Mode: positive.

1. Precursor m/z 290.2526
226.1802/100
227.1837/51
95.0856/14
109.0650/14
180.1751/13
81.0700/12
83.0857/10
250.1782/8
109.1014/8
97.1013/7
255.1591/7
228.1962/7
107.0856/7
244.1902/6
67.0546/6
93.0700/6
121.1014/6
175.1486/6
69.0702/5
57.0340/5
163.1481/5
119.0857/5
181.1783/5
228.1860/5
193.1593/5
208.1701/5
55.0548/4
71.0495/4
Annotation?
Small ions: 83.0857 C6H11+, 81.0700 C6H9+, 69.0702 C5H9+, 67.0546 C5H7+, 57.0340 C3H5O+. Retention 229 s.

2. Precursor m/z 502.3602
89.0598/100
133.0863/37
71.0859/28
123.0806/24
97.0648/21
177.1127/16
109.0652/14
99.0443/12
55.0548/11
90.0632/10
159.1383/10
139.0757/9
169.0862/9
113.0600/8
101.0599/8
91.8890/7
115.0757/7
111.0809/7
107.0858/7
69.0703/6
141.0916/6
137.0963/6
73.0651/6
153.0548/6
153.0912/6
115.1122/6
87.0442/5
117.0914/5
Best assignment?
Small ions: 159.1383 C9H19O2+, 153.0912 C9H13O2+, 153.0548 C8H9O3+, 141.0916 C8H13O2+, 139.0757 C8H11O2+, 137.0963 C9H13O+, 133.0863 C6H13O3+, 123.0806 C8H11O+, 117.0914 C6H13O2+, 115.1122 C7H15O+, 115.0757 C6H11O2+, 113.0600 C6H9O2+, 111.0809 C7H11O+, 109.0652 C7H9O+, 107.0858 C8H11+, 101.0599 C5H9O2+, 99.0443 C5H7O2+, 97.0648 C6H9O+, 89.0598 C4H9O2+, 87.0442 C4H7O2+, 73.0651 C4H9O+, 71.0859 C5H11+, 69.0703 C5H9+, 55.0548 C4H7+. Often a marker: 133.0863 (polyethylene glycol unit), 89.0598 (polyethylene glycol unit); isomers are possible. Retention 229 s.

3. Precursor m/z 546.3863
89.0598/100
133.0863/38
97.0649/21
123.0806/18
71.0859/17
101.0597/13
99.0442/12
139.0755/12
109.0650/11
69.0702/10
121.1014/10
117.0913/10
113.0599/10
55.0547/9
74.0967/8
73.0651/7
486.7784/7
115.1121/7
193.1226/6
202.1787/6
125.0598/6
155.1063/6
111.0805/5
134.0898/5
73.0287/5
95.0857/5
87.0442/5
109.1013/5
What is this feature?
Small ions: 133.0863 C6H13O3+, 125.0598 C7H9O2+, 123.0806 C8H11O+, 117.0913 C6H13O2+, 115.1121 C7H15O+, 113.0599 C6H9O2+, 111.0805 C7H11O+, 109.1013 C8H13+, 109.0650 C7H9O+, 101.0597 C5H9O2+, 99.0442 C5H7O2+, 97.0649 C6H9O+, 95.0857 C7H11+, 89.0598 C4H9O2+, 87.0442 C4H7O2+, 74.0967 C4H12N+, 73.0651 C4H9O+, 73.0287 C3H5O2+, 71.0859 C5H11+, 69.0702 C5H9+, 55.0547 C4H7+. Often a marker: 133.0863 (polyethylene glycol unit), 89.0598 (polyethylene glycol unit); isomers are possible. Retention 231 s.

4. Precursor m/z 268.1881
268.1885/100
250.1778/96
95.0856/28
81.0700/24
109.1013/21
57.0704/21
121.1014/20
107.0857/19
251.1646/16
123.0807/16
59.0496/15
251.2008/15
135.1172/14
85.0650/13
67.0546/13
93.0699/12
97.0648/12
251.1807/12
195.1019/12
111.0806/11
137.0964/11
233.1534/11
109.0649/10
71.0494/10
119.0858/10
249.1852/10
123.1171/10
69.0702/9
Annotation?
Mass differences fit H2O to 250.1778. Small ions: 85.0650 C5H9O+, 71.0494 C4H7O+, 69.0702 C5H9+, 67.0546 C5H7+, 59.0496 C3H7O+, 57.0704 C4H9+. Ranked ion formulas (unconfirmed): C13H27NNaO3+ (score 0.23, explains 83%). Retention 234 s.

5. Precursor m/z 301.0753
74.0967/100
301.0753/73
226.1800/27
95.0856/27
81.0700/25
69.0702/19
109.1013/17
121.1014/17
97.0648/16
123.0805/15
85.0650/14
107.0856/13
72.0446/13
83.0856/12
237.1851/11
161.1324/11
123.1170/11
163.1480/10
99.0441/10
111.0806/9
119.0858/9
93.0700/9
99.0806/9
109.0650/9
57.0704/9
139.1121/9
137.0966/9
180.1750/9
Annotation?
Ion formula probably C18H15NaOP+. This ion alone may not settle the call. Retention 235 s.

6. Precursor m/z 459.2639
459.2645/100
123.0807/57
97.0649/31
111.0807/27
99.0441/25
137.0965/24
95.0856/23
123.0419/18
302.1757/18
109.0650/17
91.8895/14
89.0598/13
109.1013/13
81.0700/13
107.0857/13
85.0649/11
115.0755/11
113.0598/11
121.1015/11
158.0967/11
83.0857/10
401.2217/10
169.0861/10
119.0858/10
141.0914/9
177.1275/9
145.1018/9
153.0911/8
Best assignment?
Small ions: 158.0967 C11H12N+, 145.1018 C11H13+, 141.0914 C8H13O2+, 137.0965 C9H13O+, 123.0807 C8H11O+, 119.0858 C9H11+, 115.0755 C6H11O2+, 113.0598 C6H9O2+, 111.0807 C7H11O+, 109.1013 C8H13+, 109.0650 C7H9O+, 107.0857 C8H11+, 99.0441 C5H7O2+, 97.0649 C6H9O+, 95.0856 C7H11+, 89.0598 C4H9O2+, 85.0649 C5H9O+, 83.0857 C6H11+, 81.0700 C6H9+. Often a marker: 89.0598 (polyethylene glycol unit); isomers are possible. Ranked ion formulas (unconfirmed): C29H35N2O3+ (score 0.18, explains 90%); C21H39N4O5S+ (score 0.08, explains 90%). Retention 236 s.

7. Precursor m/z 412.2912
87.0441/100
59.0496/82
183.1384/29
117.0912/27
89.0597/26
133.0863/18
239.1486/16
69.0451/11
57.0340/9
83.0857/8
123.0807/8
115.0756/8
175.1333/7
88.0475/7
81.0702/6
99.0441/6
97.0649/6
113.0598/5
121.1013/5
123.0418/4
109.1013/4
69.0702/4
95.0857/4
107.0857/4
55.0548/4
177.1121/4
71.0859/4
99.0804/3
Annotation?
Ranked ion formulas (unconfirmed): C19H42NO8+ (score 0.52, explains 90%). The first would be C19H38O8 as [M+NH4]+. Under C19H42NO8+: fragment formulas: 239.1486 C10H23O6+, 183.1384 C11H19O2+, 175.1333 C9H19O3+, 133.0863 C6H13O3+, 123.0807 C8H11O+, 117.0912 C6H13O2+, 115.0756 C6H11O2+, 113.0598 C6H9O2+, 109.1013 C8H13+, 99.0441 C5H7O2+, 97.0649 C6H9O+, 89.0597 C4H9O2+, 87.0441 C4H7O2+, 83.0857 C6H11+, 81.0702 C6H9+, 69.0702 C5H9+, 59.0496 C3H7O+, 57.0340 C3H5O+. Retention 236 s.

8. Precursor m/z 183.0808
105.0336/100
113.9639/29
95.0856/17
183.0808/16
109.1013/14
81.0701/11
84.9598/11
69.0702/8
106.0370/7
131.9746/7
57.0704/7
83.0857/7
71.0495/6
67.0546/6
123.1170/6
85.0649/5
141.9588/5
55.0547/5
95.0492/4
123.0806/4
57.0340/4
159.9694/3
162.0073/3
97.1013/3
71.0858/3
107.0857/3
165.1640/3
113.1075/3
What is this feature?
[M+H]+ of C13H10O, probably Benzophenone, O=C(c1ccccc1)c1ccccc1. Class: Benzene and substituted derivatives. Retention 237 s.
Ranked candidates for C13H10O [M+H]+: Benzophenone, O=C(c1ccccc1)c1ccccc1, p=89%; none of these, p=11%
Annotated peaks: 183.0808: precursor; 105.0336: C7H5O+ benzoyl; 95.0492: C6H7O+ (loss of C7H4); 67.0546: C5H7+ (loss of C8H4O)

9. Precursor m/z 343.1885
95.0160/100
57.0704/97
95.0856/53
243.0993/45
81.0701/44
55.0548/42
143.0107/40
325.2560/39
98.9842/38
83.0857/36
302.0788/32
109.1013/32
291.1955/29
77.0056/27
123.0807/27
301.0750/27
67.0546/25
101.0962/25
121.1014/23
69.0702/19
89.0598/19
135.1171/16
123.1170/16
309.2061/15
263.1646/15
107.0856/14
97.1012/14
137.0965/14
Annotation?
Ion formula probably C14H32O7P+. Retention 239 s.
Annotated peaks: 243.0993: C8H20O6P+ (loss of C6H12O); 143.0107: C2H8O5P+; 137.0965: C9H13O+; 135.1171: C10H15+; 123.1170: C9H15+; 123.0807: C8H11O+; 109.1013: C8H13+; 107.0856: C8H11+; 101.0962: C6H13O+; 98.9842: H4O4P+; 97.1012: C7H13+; 95.0856: C7H11+; 89.0598: C4H9O2+; 83.0857: C6H11+; 81.0701: C6H9+; 69.0702: C5H9+; 67.0546: C5H7+; 57.0704: C4H9+; 55.0548: C4H7+

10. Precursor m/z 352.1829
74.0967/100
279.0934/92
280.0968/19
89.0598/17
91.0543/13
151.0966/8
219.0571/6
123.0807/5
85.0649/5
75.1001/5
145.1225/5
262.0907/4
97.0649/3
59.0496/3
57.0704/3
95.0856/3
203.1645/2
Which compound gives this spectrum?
Small ions: 151.0966 C6H15O4+, 123.0807 C8H11O+, 91.0543 C7H7+, 89.0598 C4H9O2+, 85.0649 C5H9O+, 74.0967 C4H12N+. Often a marker: 89.0598 (polyethylene glycol unit); isomers are possible. Retention 240 s.

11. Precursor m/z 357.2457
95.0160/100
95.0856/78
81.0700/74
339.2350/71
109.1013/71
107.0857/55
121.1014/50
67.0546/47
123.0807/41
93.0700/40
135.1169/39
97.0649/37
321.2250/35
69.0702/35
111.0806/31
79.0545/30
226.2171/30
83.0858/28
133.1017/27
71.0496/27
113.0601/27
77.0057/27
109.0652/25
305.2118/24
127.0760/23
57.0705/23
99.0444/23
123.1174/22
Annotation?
Mass differences fit H2O to 339.2350, 2 H2O to 321.2250. Small ions: 135.1169 C10H15+, 133.1017 C10H13+, 127.0760 C7H11O2+, 123.1174 C9H15+, 123.0807 C8H11O+, 113.0601 C6H9O2+, 111.0806 C7H11O+, 109.1013 C8H13+, 109.0652 C7H9O+, 107.0857 C8H11+, 99.0444 C5H7O2+, 97.0649 C6H9O+, 95.0856 C7H11+, 93.0700 C7H9+, 83.0858 C6H11+, 81.0700 C6H9+, 79.0545 C6H7+, 71.0496 C4H7O+, 69.0702 C5H9+, 67.0546 C5H7+, 57.0705 C4H9+. Retention 242 s.

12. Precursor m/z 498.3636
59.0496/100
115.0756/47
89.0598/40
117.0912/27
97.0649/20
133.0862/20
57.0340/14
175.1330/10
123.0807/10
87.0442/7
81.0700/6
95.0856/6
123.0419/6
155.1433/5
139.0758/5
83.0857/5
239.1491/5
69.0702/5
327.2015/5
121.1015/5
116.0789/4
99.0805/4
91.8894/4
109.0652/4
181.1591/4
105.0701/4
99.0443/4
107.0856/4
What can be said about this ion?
C24H52NO9+; most likely C24H48O9 as [M+NH4]+. No structure assigned. Retention 243 s.
Annotated peaks: 327.2015: C14H31O8+ (loss of C10H21NO); 239.1491: C10H23O6+; 181.1591: C12H21O+; 175.1330: C9H19O3+; 155.1433: C10H19O+; 139.0758: C8H11O2+; 133.0862: C6H13O3+; 123.0807: C8H11O+; 117.0912: C6H13O2+; 115.0756: C6H11O2+; 109.0652: C7H9O+; 99.0805: C6H11O+; 97.0649: C6H9O+; 95.0856: C7H11+; 89.0598: C4H9O2+; 87.0442: C4H7O2+; 83.0857: C6H11+; 81.0700: C6H9+; 69.0702: C5H9+; 59.0496: C3H7O+; 57.0340: C3H5O+

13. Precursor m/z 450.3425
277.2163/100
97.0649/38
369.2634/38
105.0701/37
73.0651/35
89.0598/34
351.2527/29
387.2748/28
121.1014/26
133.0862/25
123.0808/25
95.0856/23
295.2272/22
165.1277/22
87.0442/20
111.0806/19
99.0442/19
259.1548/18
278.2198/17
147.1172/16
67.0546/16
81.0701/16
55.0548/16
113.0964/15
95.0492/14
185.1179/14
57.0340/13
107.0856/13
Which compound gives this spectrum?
Small ions: 165.1277 C11H17O+, 147.1172 C11H15+, 133.0862 C6H13O3+, 123.0808 C8H11O+, 113.0964 C7H13O+, 111.0806 C7H11O+, 107.0856 C8H11+, 105.0701 C8H9+, 99.0442 C5H7O2+, 97.0649 C6H9O+, 95.0856 C7H11+, 95.0492 C6H7O+, 89.0598 C4H9O2+, 87.0442 C4H7O2+, 81.0701 C6H9+, 73.0651 C4H9O+, 67.0546 C5H7+, 57.0340 C3H5O+, 55.0548 C4H7+. Often a marker: 133.0862 (polyethylene glycol unit), 89.0598 (polyethylene glycol unit); isomers are possible. Ranked ion formulas (unconfirmed): C23H48NO7+ (score 0.33, explains 78%). Retention 248 s.

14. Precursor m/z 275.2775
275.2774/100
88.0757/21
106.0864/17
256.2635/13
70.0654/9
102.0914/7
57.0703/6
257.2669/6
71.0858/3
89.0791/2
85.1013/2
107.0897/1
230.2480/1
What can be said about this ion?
Small ions: 71.0858 C5H11+, 70.0654 C4H8N+, 57.0703 C4H9+. Often a marker: 70.0654 (proline immonium); isomers are possible. Retention 248 s.

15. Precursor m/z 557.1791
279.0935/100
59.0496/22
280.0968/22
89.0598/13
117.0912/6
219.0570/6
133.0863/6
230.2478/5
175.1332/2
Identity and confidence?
Composition C36H31O2P2+; not identified further. Retention 250 s.

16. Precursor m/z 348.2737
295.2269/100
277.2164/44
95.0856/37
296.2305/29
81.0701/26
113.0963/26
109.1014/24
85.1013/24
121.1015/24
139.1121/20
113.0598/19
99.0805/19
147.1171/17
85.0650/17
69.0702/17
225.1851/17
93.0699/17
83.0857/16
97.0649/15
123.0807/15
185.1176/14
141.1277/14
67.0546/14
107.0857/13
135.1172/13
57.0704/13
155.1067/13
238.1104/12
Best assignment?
A weak lead: FA 18:1;O3, C18H34O5, [M+NH4]+. Retention 252 s.
Annotated peaks: 295.2269: C18H31O3+ (loss of 2 H2O + NH3); 277.2164: C18H29O2+ (loss of H9NO3); 185.1176: C10H17O3+ (loss of C8H21NO2); 155.1067: C9H15O2+ (loss of C9H23NO3); 147.1171: C11H15+; 141.1277: C9H17O+; 139.1121: C9H15O+; 135.1172: C10H15+; 123.0807: C8H11O+; 113.0963: C7H13O+; 113.0598: C6H9O2+; 109.1014: C8H13+; 107.0857: C8H11+; 99.0805: C6H11O+; 97.0649: C6H9O+; 95.0856: C7H11+; 93.0699: C7H9+; 85.1013: C6H13+; 85.0650: C5H9O+; 83.0857: C6H11+; 81.0701: C6H9+; 69.0702: C5H9+; 67.0546: C5H7+; 57.0704: C4H9+

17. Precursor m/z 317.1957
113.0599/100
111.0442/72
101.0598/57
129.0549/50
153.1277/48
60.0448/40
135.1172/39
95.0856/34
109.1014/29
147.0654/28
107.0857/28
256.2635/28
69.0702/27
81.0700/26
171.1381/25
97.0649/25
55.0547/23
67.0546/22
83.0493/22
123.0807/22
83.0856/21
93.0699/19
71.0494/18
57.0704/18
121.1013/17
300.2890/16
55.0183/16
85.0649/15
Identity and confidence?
C16H29O6+; most likely C16H28O6 as [M+H]+. No structure assigned. Retention 254 s.
Annotated peaks: 171.1381: C10H19O2+ (loss of C6H10O4); 153.1277: C10H17O+ (loss of C6H12O5); 147.0654: C6H11O4+ (loss of C10H18O2); 135.1172: C10H15+ (loss of C6H14O6); 129.0549: C6H9O3+ (loss of C10H20O3); 123.0807: C8H11O+ (loss of C8H18O5); 113.0599: C6H9O2+; 111.0442: C6H7O2+; 109.1014: C8H13+; 107.0857: C8H11+; 101.0598: C5H9O2+; 97.0649: C6H9O+; 95.0856: C7H11+; 93.0699: C7H9+; 85.0649: C5H9O+; 83.0856: C6H11+; 83.0493: C5H7O+; 81.0700: C6H9+; 71.0494: C4H7O+; 69.0702: C5H9+; 67.0546: C5H7+; 57.0704: C4H9+; 55.0547: C4H7+; 55.0183: C3H3O+

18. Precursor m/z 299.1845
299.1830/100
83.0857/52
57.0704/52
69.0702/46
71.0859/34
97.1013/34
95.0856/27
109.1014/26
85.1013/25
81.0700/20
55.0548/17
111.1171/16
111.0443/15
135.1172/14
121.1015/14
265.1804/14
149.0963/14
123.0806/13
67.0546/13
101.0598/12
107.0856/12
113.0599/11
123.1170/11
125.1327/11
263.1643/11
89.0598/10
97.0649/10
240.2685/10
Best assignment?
Mass differences fit 2 H2O to 263.1643. Small ions: 149.0963 C10H13O+, 135.1172 C10H15+, 125.1327 C9H17+, 123.1170 C9H15+, 123.0806 C8H11O+, 113.0599 C6H9O2+, 111.1171 C8H15+, 111.0443 C6H7O2+, 109.1014 C8H13+, 107.0856 C8H11+, 101.0598 C5H9O2+, 97.1013 C7H13+, 97.0649 C6H9O+, 95.0856 C7H11+, 89.0598 C4H9O2+, 85.1013 C6H13+, 83.0857 C6H11+, 81.0700 C6H9+, 71.0859 C5H11+, 69.0702 C5H9+, 67.0546 C5H7+, 57.0704 C4H9+, 55.0548 C4H7+. Often a marker: 89.0598 (polyethylene glycol unit); isomers are possible. Retention 255 s.

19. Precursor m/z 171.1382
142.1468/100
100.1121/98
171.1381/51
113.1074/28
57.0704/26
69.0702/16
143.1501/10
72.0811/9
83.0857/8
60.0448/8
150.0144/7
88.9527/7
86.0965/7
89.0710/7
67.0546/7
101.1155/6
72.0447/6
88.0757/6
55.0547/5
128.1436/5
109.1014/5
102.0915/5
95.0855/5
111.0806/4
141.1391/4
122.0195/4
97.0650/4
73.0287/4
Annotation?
Ion formula probably C10H19O2+. The call may need more than this one scan. Some main peaks are unassigned, so the spectrum may be mixed. Retention 257 s.

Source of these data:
MS platform: Q Exactive
Sample metadata: run type: blank
Data set: Mono-Colonized GF Reporter Mice
Tags: Germ-free, Mouse
Accession: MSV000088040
